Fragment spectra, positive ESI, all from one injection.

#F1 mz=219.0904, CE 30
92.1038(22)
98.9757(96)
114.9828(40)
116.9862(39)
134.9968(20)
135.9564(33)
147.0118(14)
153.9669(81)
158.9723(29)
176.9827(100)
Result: Likely inorganic or metal-containing ion. (p = 0.80) The spectrum may be mixed. tR 0.1 min.

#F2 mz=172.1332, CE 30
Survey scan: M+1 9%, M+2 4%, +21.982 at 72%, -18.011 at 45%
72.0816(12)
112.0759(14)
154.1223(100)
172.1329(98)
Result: Composition C9H18NO2+; not identified further. A better scan would help confirm this. (p = 0.97). tR 0.1 min.
Peak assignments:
  172.1329 C9H18NO2+ precursor
  154.1223 C9H16NO+
  112.0759 C6H10NO+
  72.0816 C4H10N+

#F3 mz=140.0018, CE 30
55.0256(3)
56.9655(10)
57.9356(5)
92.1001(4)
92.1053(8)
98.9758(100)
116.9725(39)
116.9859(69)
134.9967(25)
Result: Likely inorganic or metal-containing ion. (p = 0.80) The spectrum may be mixed. tR 0.2 min.

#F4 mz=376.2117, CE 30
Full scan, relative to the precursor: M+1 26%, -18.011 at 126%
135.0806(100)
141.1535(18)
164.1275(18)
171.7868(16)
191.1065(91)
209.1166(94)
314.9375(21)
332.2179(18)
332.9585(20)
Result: Composition C21H30NO5+; not identified further. A better scan would help confirm this. tR 0.2 min.

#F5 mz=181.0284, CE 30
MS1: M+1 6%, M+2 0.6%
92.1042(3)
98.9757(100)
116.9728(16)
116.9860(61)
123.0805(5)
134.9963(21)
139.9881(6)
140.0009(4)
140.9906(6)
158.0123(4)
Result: Likely inorganic or metal-containing ion. (p = 0.80). tR 0.2 min.

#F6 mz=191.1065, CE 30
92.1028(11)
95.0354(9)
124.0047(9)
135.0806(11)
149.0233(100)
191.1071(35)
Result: Composition C12H15O2+; not identified further. This ion alone may not settle the call. Much of the strong signal is not assigned to this ion. The spectrum may be mixed. tR 0.1 min.

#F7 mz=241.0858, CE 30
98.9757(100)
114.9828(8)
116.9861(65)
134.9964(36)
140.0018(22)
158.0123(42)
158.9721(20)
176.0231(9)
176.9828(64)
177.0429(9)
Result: Reads as calcium adduct ion (CaC9H17N2O3+). (p = 0.76) The spectrum may be mixed. tR 0.2 min.

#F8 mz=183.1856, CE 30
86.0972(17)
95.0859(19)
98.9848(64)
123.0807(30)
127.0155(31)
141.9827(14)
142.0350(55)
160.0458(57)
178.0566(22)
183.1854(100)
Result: No confident match or formula. The spectrum may be mixed. tR 0.1 min.

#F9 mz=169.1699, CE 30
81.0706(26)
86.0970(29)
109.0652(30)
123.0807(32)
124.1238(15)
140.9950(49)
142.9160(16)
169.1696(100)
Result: Tentative composition C10H21N2+. The spectrum may be mixed. tR 0.1 min.

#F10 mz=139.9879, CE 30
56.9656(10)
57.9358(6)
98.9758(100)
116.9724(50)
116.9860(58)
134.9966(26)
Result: Likely inorganic or metal-containing ion. (p = 0.80) The spectrum may be mixed. tR 0.1 min.

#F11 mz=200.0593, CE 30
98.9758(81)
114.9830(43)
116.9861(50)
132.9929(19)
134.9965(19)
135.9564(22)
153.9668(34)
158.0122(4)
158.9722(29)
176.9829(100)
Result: Reads as calcium adduct ion (CaC8H13N2Na+). (p = 0.72) The spectrum may be mixed. tR 0.1 min.

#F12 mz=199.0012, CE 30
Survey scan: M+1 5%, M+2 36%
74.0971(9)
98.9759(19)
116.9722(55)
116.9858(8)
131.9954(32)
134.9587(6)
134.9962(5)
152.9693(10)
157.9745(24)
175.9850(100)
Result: Likely inorganic or metal-containing ion. (p = 0.80). tR 0.1 min.

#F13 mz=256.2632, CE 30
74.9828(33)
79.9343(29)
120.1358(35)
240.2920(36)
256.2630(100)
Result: Tentative composition C16H34NO+. The spectrum may be mixed. tR 0.1 min.

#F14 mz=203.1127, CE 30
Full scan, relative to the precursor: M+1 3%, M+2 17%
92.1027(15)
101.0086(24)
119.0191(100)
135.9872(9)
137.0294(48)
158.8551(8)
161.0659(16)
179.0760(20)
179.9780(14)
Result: Reads as magnesium adduct ion (MgC8H19O4+). (p = 0.80). tR 0.2 min.

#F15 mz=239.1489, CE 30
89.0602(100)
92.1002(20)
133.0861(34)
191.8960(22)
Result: [M+H]+ of C10H22O6; best candidate, uncertain: pentaethylene glycol, OCCOCCOCCOCCOCCO. (p = 0.68) The spectrum may be mixed. tR 0.1 min.
Peak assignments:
  133.0861 C6H13O3+
  89.0602 C4H9O2+
Possible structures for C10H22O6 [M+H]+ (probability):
  pentaethylene glycol, OCCOCCOCCOCCOCCO 68%
  something else 32%

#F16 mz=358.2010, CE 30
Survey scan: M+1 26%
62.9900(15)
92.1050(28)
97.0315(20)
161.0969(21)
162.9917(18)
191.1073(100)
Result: Likely Bisphenol A diglycidyl ether, CC(C)(c1ccc(OCC2CO2)cc1)c1ccc(OCC2CO2)cc1 (C21H24O4, [M+NH4]+). Class: Benzene and substituted derivatives. (p = 0.71). tR 0.2 min.
Peak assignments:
  191.1073 C12H15O2+
  161.0969 C11H13O+
Possible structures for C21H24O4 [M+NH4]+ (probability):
  Bisphenol A diglycidyl ether, CC(C)(c1ccc(OCC2CO2)cc1)c1ccc(OCC2CO2)cc1 71%
  CC(C)(c1ccc(OCC2CO2)cc1)c1ccc(OC2CCO2)cc1 3%
  something else 26%

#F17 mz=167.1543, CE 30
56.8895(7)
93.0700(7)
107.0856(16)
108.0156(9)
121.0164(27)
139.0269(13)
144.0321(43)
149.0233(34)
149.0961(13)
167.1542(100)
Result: Tentative composition C10H19N2+. This spectrum alone may not be enough to confirm it. The spectrum may be mixed. tR 0.1 min.

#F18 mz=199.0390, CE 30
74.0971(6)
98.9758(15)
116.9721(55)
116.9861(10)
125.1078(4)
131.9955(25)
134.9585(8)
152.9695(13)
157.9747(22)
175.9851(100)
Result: Likely inorganic or metal-containing ion. (p = 0.80) The spectrum may be mixed. tR 0.1 min.

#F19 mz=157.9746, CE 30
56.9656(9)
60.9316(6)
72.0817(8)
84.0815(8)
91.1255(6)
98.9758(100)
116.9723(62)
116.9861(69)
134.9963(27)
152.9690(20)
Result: Likely inorganic or metal-containing ion. (p = 0.80) The spectrum may be mixed. tR 0.1 min.

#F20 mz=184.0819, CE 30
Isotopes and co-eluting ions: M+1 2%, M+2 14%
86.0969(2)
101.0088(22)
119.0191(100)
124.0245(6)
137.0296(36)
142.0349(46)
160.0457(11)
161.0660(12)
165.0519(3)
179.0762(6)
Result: Reads as magnesium adduct ion (MgC7H14NO3+). (p = 0.67). tR 0.1 min.

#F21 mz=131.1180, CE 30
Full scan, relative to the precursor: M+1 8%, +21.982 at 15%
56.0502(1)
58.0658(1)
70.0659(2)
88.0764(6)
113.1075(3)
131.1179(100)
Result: Tentatively 1-Piperazineethanol, OCCN1CCNCC1 or a related isomer (C6H14N2O, [M+H]+). (p = 0.65). tR 0.1 min.
Peak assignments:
  131.1179 C6H15N2O+ precursor
  113.1075 C6H13N2+
  88.0764 C4H10NO+
  70.0659 C4H8N+
  58.0658 C3H8N+
  56.0502 C3H6N+
Possible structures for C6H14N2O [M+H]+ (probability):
  1-Piperazineethanol, OCCN1CCNCC1 47%
  2-[2-(ethylideneamino)ethylamino]ethanol, CC=NCCNCCO 3%
  something else 50%

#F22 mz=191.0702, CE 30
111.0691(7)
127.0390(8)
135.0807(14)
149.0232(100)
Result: Tentative composition C11H11O3+. (p = 0.62) The spectrum may be mixed. tR 0.1 min.
Peak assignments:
  149.0232 C8H5O3+
  135.0807 C9H11O+
  127.0390 C6H7O3+
Possible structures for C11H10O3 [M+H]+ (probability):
  2-methyl-4-oxo-2,3-dihydrochromene-6-carbaldehyde, CC1CC(=O)c2cc(C=O)ccc2O1 27%
  something else 73%

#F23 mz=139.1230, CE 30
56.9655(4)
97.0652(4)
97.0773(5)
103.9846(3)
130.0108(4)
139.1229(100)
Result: Tentative composition C8H15N2+. A better scan would help confirm this. The spectrum may be mixed. tR 0.1 min.

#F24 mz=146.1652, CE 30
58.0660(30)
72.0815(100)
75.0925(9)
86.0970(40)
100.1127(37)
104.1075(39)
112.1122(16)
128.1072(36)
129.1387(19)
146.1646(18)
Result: [M+H]+ of C7H19N3; best candidate, uncertain: spermidine, NCCCCNCCCN. Class: Organonitrogen compounds. (p = 0.57) The spectrum may be mixed. tR 0.1 min.
Peak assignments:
  146.1646 C7H20N3+ precursor
  129.1387 C7H17N2+
  100.1127 C6H14N+
  86.0970 C5H12N+
  75.0925 C3H11N2+
  72.0815 C4H10N+
  58.0660 C3H8N+
Possible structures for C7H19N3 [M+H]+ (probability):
  spermidine, NCCCCNCCCN 57%
  something else 43%

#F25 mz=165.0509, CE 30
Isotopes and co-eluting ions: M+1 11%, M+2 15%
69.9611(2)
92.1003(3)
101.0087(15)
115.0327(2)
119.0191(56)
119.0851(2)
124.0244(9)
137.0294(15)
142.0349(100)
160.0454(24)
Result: Reads as magnesium adduct ion (MgC6H9N2O2+). (p = 0.94). tR 0.2 min.

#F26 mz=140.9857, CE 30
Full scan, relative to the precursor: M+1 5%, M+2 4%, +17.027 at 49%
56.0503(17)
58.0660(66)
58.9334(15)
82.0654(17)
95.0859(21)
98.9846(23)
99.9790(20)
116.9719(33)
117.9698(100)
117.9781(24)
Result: Not annotated. tR 0.1 min.

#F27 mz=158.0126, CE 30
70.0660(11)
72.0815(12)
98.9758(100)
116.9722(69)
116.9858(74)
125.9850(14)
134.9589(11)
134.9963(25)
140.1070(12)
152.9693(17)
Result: Likely inorganic or metal-containing ion. (p = 0.80) The spectrum may be mixed. tR 0.1 min.

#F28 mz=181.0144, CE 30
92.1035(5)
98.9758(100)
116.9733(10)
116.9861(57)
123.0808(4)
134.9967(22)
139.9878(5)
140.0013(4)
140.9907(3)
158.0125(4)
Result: Reads as calcium adduct ion (CaC5H10O3Na+). (p = 0.65) The spectrum may be mixed. tR 0.1 min.

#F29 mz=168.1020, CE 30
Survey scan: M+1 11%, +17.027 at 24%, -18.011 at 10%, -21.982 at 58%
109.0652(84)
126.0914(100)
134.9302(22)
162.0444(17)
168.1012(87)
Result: Composition C9H14NO2+; not identified further. (p = 1.00). tR 0.1 min.
Peak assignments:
  168.1012 C9H14NO2+ precursor
  126.0914 C7H12NO+
  109.0652 C7H9O+
Possible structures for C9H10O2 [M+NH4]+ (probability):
  p-Tolyl acetate, CC(=O)Oc1ccc(C)cc1 30%
  o-Tolyl acetate, CC(=O)Oc1ccccc1C 3%
  something else 67%

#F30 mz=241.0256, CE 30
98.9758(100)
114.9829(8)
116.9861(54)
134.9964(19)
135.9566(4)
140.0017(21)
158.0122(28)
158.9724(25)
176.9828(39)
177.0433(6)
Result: Likely inorganic or metal-containing ion. (p = 0.80) The spectrum may be mixed. tR 0.1 min.

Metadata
Source: Homo sapiens
Mass spectrometer: Thermo Q Exactive Orbitrap
Run details: material: cultured CD34+-derived reticulocytes; extract: MeOH:MeCN:H2O (5:3:2); method: lipidomics, positive mode
Project: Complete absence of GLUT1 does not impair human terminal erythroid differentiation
